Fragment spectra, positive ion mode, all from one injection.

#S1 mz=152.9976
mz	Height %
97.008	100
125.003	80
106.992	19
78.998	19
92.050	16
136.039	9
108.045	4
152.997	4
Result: Likely metal adduct ion. RT 191 s.

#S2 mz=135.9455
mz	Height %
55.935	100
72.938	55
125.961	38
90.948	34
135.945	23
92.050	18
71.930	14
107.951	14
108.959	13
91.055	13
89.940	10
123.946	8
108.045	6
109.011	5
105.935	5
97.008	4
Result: Likely inorganic or metal-containing ion. RT 191 s.

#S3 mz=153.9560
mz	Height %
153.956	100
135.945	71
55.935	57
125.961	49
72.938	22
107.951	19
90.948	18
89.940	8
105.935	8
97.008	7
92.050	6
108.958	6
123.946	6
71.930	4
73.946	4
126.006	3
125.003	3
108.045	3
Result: Likely iron adduct ion: FeC2H5NO2Na+. RT 191 s.

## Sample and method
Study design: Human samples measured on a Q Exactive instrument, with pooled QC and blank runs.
Sample: method: Q Exactive; run type: pooled QC
Study: data grenoble-08-06-2020-blabla
Tags: chu
MassIVE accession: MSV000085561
